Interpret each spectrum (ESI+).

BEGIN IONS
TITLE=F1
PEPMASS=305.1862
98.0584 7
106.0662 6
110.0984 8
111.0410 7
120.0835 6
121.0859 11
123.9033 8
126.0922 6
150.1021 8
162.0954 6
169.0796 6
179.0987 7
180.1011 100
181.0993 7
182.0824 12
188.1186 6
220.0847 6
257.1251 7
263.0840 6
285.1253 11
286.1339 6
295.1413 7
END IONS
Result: Likely formula C17H24N2O3 ([M+H]+, ion C17H25N2O3+). This scan alone may not settle the call. (p = 0.79). RT = 2.9 min.
Peaks:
  m/z 257.1251 C15H17N2O2+ (loss of C2H8O)
  m/z 181.0993 C14H13+
  m/z 180.1011 C10H14NO2+
  m/z 121.0859 C5H13O3+
  m/z 98.0584 C5H8NO+

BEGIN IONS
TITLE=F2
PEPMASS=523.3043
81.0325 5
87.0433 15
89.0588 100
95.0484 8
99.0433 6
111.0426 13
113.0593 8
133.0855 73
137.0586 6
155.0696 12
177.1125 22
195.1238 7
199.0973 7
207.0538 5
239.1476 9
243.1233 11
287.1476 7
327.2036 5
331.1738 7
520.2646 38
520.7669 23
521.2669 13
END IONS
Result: Ion formula probably C30H44NaO6+. This scan alone may not settle the call. (p = 0.74). RT = 2.7 min.
Peaks:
  m/z 287.1476 C14H23O6+
  m/z 243.1233 C12H19O5+
  m/z 239.1476 C10H23O6+
  m/z 155.0696 C8H11O3+
  m/z 137.0586 C8H9O2+
  m/z 113.0593 C6H9O2+
  m/z 111.0426 C6H7O2+
  m/z 99.0433 C5H7O2+
  m/z 95.0484 C6H7O+
  m/z 87.0433 C4H7O2+
  m/z 81.0325 C5H5O+

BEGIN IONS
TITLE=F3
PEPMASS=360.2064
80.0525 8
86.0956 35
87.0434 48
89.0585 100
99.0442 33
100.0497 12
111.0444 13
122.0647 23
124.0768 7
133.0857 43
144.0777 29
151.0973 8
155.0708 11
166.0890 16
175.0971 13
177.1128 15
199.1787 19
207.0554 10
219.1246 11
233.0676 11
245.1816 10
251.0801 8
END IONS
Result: Low-mass fragments fit 111.0444 C6H7O2+, 89.0585 C4H9O2+, 87.0434 C4H7O2+, 86.0956 C5H12N+. RT = 2.6 min

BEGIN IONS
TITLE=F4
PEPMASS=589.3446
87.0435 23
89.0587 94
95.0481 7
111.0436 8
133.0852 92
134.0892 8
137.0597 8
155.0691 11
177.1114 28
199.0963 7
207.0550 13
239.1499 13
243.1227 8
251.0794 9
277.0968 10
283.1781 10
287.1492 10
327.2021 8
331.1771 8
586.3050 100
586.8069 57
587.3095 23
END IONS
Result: Low-mass fragments fit 89.0587 C4H9O2+, 87.0435 C4H7O2+. RT = 2.7 min

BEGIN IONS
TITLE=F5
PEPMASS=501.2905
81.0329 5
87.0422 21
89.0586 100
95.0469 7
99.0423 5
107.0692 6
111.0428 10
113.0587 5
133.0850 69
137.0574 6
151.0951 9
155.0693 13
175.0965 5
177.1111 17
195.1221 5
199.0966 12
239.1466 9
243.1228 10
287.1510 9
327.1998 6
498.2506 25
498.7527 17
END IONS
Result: Ion formula probably C22H45O12+. This scan alone may not settle the call. (p = 0.79). RT = 2.7 min.
Peaks:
  m/z 327.1998 C14H31O8+
  m/z 243.1228 C12H19O5+
  m/z 239.1466 C10H23O6+
  m/z 199.0966 C10H15O4+
  m/z 195.1221 C8H19O5+
  m/z 177.1111 C8H17O4+
  m/z 175.0965 C8H15O4+
  m/z 155.0693 C8H11O3+
  m/z 151.0951 C6H15O4+
  m/z 137.0574 C8H9O2+
  m/z 133.0850 C6H13O3+
  m/z 113.0587 C6H9O2+
  m/z 111.0428 C6H7O2+
  m/z 107.0692 C4H11O3+
  m/z 99.0423 C5H7O2+
  m/z 89.0586 C4H9O2+
  m/z 87.0422 C4H7O2+
  m/z 81.0329 C5H5O+

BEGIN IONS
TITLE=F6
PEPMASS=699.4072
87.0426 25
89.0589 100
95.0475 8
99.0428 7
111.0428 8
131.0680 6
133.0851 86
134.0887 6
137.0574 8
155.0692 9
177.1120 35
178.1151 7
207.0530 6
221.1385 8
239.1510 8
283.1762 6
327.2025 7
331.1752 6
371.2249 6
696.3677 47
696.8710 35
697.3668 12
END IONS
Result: Tentatively Ala-Leu-Phe, CC(C)CC(NC(=O)C(C)N)C(=O)NC(Cc1ccccc1)C(=O)O or a related isomer (C18H27N3O4, [2M+H]+). This ion alone may not settle the call. (p = 0.52). RT = 2.8 min.
Peaks:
  m/z 207.0530 C13H7N2O+
  m/z 155.0692 C8H11O3+
  m/z 111.0428 C6H7O2+
  m/z 99.0428 C5H7O2+
  m/z 95.0475 C6H7O+
  m/z 87.0426 C4H7O2+

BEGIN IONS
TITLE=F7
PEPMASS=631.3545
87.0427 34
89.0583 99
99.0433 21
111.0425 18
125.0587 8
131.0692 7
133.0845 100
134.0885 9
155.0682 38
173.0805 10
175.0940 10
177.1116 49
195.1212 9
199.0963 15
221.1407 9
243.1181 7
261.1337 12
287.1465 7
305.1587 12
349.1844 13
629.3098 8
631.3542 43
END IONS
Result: Likely formula C28H54O15 ([M+H]+, ion C28H55O15+). (p = 0.74). RT = 2.6 min.
Peaks:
  m/z 631.3542 C28H55O15+ precursor
  m/z 349.1844 C16H29O8+
  m/z 305.1587 C14H25O7+
  m/z 287.1465 C14H23O6+
  m/z 261.1337 C12H21O6+
  m/z 199.0963 C10H15O4+
  m/z 195.1212 C8H19O5+
  m/z 177.1116 C8H17O4+
  m/z 175.0940 C8H15O4+
  m/z 173.0805 C8H13O4+
  m/z 155.0682 C8H11O3+
  m/z 133.0845 C6H13O3+
  m/z 131.0692 C6H11O3+
  m/z 125.0587 C7H9O2+
  m/z 111.0425 C6H7O2+
  m/z 99.0433 C5H7O2+
  m/z 89.0583 C4H9O2+
  m/z 87.0427 C4H7O2+
Possible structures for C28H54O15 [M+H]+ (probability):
  0.05 OCCOCCOCCOCCOCCOCCOC1COC2C(OCCOCCOCCOCCOCCO)COC12 (in silico)
  0.04 O=C(O)CCCCC(=O)OCCOCCOCCOCCOCCOCCOCCOCCOCCOCCOCCO
  0.03 O=C(CCCCC(=O)OCCOCCOCCOCCOCCOCCO)OCCOCCOCCOCCOCCO (in silico)
  0.88 something else

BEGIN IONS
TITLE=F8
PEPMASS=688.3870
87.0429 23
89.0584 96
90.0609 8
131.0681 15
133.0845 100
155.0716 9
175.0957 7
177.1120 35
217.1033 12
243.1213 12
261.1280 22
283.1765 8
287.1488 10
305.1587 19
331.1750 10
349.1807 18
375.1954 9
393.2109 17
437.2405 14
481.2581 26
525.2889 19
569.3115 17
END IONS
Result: Low-mass fragments fit 89.0584 C4H9O2+, 87.0429 C4H7O2+. Candidate ion formulas, none certain: C34H58NO13+, score 0.20. RT = 2.8 min

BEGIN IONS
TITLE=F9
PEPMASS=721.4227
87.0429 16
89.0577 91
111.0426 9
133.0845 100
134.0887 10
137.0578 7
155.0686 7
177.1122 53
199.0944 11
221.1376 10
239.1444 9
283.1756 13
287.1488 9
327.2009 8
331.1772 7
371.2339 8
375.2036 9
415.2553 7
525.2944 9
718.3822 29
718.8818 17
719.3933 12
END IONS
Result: Low-mass fragments fit 89.0577 C4H9O2+, 87.0429 C4H7O2+. RT = 2.8 min

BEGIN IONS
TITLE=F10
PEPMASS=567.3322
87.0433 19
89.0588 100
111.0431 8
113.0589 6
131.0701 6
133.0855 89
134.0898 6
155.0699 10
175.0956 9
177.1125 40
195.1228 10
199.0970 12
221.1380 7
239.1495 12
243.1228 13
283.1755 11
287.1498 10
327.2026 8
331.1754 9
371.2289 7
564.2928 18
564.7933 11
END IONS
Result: Low-mass fragments fit 89.0588 C4H9O2+, 87.0433 C4H7O2+. Candidate ion formulas, none certain: C34H47O7+, score 0.21. RT = 2.7 min

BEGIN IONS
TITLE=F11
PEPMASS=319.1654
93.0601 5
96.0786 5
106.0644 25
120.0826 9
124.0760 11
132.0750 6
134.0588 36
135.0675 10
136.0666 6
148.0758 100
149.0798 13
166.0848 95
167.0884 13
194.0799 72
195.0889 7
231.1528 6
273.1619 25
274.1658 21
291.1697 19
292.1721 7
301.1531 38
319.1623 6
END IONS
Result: Likely formula C17H22N2O4 ([M+H]+, ion C17H23N2O4+). (p = 0.88). RT = 2.8 min.
Peaks:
  m/z 319.1623 C17H23N2O4+ precursor
  m/z 301.1531 C17H21N2O3+ (loss of H2O)
  m/z 291.1697 C16H23N2O3+ (loss of CO)
  m/z 194.0799 C10H12NO3+
  m/z 166.0848 C9H12NO2+
  m/z 148.0758 C9H10NO+
  m/z 134.0588 C8H8NO+
  m/z 124.0760 C7H10NO+
  m/z 106.0644 C7H8N+
  m/z 96.0786 C6H10N+

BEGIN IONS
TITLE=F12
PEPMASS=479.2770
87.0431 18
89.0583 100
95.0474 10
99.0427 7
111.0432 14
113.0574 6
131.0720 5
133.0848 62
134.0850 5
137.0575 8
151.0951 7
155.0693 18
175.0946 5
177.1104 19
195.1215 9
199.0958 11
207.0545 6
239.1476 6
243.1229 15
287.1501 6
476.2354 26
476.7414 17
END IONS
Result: Ion formula probably C23H44O8P+. This ion alone may not settle the call. (p = 0.65). RT = 2.6 min.
Peaks:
  m/z 243.1229 C12H19O5+
  m/z 199.0958 C10H15O4+
  m/z 195.1215 C8H19O5+
  m/z 177.1104 C8H17O4+
  m/z 175.0946 C8H15O4+
  m/z 155.0693 C8H11O3+
  m/z 151.0951 C6H15O4+
  m/z 137.0575 C8H9O2+
  m/z 133.0848 C6H13O3+
  m/z 113.0574 C6H9O2+
  m/z 111.0432 C6H7O2+
  m/z 99.0427 C5H7O2+
  m/z 95.0474 C6H7O+
  m/z 89.0583 C4H9O2+
  m/z 87.0431 C4H7O2+

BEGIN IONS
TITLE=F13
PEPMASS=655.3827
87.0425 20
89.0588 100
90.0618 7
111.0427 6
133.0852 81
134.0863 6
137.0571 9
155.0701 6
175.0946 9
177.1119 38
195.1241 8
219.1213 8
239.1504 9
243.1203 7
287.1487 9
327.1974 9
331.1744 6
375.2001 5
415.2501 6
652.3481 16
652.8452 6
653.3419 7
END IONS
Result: Low-mass fragments fit 89.0588 C4H9O2+, 87.0425 C4H7O2+. RT = 2.8 min

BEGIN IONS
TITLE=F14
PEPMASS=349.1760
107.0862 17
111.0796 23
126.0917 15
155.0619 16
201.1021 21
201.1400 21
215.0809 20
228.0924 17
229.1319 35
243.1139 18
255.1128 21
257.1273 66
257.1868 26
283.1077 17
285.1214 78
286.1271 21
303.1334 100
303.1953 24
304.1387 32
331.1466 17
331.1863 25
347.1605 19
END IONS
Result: Likely formula C18H24N2O5 ([M+H]+, ion C18H25N2O5+). This scan alone may not settle the call. (p = 0.73). RT = 2.9 min.
Peaks:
  m/z 303.1334 C16H19N2O4+ (loss of C2H6O)
  m/z 285.1214 C16H17N2O3+ (loss of C2H8O2)
  m/z 283.1077 C16H15N2O3+ (loss of C2H10O2)
  m/z 257.1273 C15H17N2O2+ (loss of C3H8O3)
  m/z 255.1128 C15H15N2O2+ (loss of C3H10O3)
  m/z 229.1319 C14H17N2O+
  m/z 215.0809 C12H11N2O2+
  m/z 201.1021 C12H13N2O+
  m/z 126.0917 C7H12NO+
  m/z 111.0796 C7H11O+
  m/z 107.0862 C8H11+

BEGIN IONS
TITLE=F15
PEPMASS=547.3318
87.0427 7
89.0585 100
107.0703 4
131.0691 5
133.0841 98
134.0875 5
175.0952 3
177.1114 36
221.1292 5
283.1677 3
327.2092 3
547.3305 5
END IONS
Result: [M+H]+ of C24H50O13, probably dodecaethylene glycol, OCCOCCOCCOCCOCCOCCOCCOCCOCCOCCOCCOCCO. (p = 0.81). RT = 2.6 min.
Peaks:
  m/z 547.3305 C24H51O13+ precursor
  m/z 221.1292 C17H17+
  m/z 177.1114 C8H17O4+ (*CCOCCOCCOCCO)
  m/z 133.0841 C6H13O3+ (*CCOCCOCCO)
  m/z 131.0691 C6H11O3+
  m/z 107.0703 C4H11O3+ (*OCCOCCO)
  m/z 89.0585 C4H9O2+ (*CCOCCO)
  m/z 87.0427 C4H7O2+
Possible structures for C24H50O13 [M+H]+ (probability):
  0.81 dodecaethylene glycol, OCCOCCOCCOCCOCCOCCOCCOCCOCCOCCOCCOCCO
  0.19 something else

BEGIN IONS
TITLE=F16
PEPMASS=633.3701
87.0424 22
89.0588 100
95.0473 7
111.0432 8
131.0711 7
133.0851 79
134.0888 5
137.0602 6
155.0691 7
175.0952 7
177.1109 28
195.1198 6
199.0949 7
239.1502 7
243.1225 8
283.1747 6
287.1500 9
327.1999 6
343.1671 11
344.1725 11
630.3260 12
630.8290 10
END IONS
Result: Low-mass fragments fit 89.0588 C4H9O2+, 87.0424 C4H7O2+. RT = 2.8 min

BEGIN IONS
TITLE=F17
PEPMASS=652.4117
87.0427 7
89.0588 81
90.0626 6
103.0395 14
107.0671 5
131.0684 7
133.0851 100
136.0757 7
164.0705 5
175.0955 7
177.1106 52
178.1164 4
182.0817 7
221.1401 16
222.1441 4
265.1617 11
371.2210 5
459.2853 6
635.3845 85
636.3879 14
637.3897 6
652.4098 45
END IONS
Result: [M+NH4]+ of C28H58O15, probably HO-PEG14-OH, OCCOCCOCCOCCOCCOCCOCCOCCOCCOCCOCCOCCOCCOCCO. (p = 0.83). RT = 2.6 min.
Peaks:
  m/z 652.4098 C28H62NO15+ precursor
  m/z 635.3845 C28H59O15+ (loss of NH3)
  m/z 265.1617 C12H25O6+ (*CCOCCOCCOCCOCCOCCO)
  m/z 182.0817 C9H12NO3+
  m/z 177.1106 C8H17O4+ (*CCOCCOCCOCCO)
  m/z 175.0955 C8H15O4+
  m/z 164.0705 C9H10NO2+
  m/z 133.0851 C6H13O3+ (*CCOCCOCCO)
  m/z 131.0684 C6H11O3+
  m/z 103.0395 C4H7O3+
  m/z 89.0588 C4H9O2+ (*CCOCCO)
  m/z 87.0427 C4H7O2+
Possible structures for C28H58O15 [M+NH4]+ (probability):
  0.83 HO-PEG14-OH, OCCOCCOCCOCCOCCOCCOCCOCCOCCOCCOCCOCCOCCOCCO
  0.17 something else

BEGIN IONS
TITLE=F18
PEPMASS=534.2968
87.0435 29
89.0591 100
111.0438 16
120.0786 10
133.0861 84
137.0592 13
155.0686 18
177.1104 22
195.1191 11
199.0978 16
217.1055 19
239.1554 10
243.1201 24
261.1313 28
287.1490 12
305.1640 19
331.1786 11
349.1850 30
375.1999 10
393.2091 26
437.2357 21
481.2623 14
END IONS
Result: Low-mass fragments fit 89.0591 C4H9O2+, 87.0435 C4H7O2+. RT = 2.7 min

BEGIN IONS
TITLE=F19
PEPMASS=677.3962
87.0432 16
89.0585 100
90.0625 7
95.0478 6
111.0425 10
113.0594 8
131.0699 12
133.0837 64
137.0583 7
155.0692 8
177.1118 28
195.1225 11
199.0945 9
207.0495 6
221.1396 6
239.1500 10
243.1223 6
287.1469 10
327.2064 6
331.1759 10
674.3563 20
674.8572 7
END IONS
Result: Low-mass fragments fit 89.0585 C4H9O2+, 87.0432 C4H7O2+. RT = 2.8 min

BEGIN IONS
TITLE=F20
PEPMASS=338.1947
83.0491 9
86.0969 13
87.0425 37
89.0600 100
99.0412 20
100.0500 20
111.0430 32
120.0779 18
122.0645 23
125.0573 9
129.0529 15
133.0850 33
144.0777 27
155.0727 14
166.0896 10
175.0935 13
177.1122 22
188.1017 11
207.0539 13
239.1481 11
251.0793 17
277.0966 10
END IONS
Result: Candidate ion formulas, none certain: C18H28NO5+, score 0.53. Under C18H28NO5+: main product ions: 129.0529 C6H9O3+, 111.0430 C6H7O2+, 87.0425 C4H7O2+, 86.0969 C5H12N+, 83.0491 C5H7O+. RT = 2.6 min

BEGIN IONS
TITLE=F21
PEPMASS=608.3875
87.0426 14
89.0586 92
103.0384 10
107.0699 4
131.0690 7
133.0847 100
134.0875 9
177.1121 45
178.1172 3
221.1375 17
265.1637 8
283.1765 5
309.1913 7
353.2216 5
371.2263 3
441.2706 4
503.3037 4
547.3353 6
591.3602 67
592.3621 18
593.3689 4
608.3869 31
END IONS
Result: [M+NH4]+ of C26H54O14, probably HO-PEG13-OH, OCCOCCOCCOCCOCCOCCOCCOCCOCCOCCOCCOCCOCCO. (p = 0.86). RT = 2.6 min.
Peaks:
  m/z 608.3869 C26H58NO14+ precursor
  m/z 591.3602 C26H55O14+ (loss of NH3)
  m/z 265.1637 C12H25O6+ (*CCOCCOCCOCCOCCOCCO)
  m/z 221.1375 C10H21O5+ (*CCOCCOCCOCCOCCO)
  m/z 177.1121 C8H17O4+ (*CCOCCOCCOCCO)
  m/z 133.0847 C6H13O3+ (*CCOCCOCCO)
  m/z 131.0690 C6H11O3+
  m/z 107.0699 C4H11O3+ (*OCCOCCO)
  m/z 103.0384 C4H7O3+
  m/z 89.0586 C4H9O2+ (*CCOCCO)
  m/z 87.0426 C4H7O2+
Possible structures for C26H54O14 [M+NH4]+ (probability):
  0.86 HO-PEG13-OH, OCCOCCOCCOCCOCCOCCOCCOCCOCCOCCOCCOCCOCCO
  0.14 something else

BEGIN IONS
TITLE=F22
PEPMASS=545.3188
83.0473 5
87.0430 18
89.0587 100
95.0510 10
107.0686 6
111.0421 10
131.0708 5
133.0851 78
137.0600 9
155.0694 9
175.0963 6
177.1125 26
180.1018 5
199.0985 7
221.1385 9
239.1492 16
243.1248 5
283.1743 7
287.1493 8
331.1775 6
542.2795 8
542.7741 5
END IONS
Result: Composition C24H49O13+; not identified further. This scan alone may not settle the call. (p = 0.91). RT = 2.7 min.
Peaks:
  m/z 287.1493 C14H23O6+
  m/z 283.1743 C12H27O7+
  m/z 239.1492 C10H23O6+
  m/z 221.1385 C10H21O5+
  m/z 177.1125 C8H17O4+
  m/z 175.0963 C8H15O4+
  m/z 155.0694 C8H11O3+
  m/z 137.0600 C8H9O2+
  m/z 133.0851 C6H13O3+
  m/z 131.0708 C6H11O3+
  m/z 111.0421 C6H7O2+
  m/z 107.0686 C4H11O3+
  m/z 89.0587 C4H9O2+
  m/z 87.0430 C4H7O2+
  m/z 83.0473 C5H7O+
Possible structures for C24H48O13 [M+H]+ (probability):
  0.16 O=CCOCCOCCOCCOCCOCCOCCOCCOCCOCCOCCOCCO
  0.84 something else

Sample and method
Organism or sample type: Homo sapiens
Mass spectrometer: maXis
Clinical group: healthy
Extract: methanol-water (1:1)
Method: reverse phase C18, ESI positive, maXis II
Material: feces
Title: twin study
MassIVE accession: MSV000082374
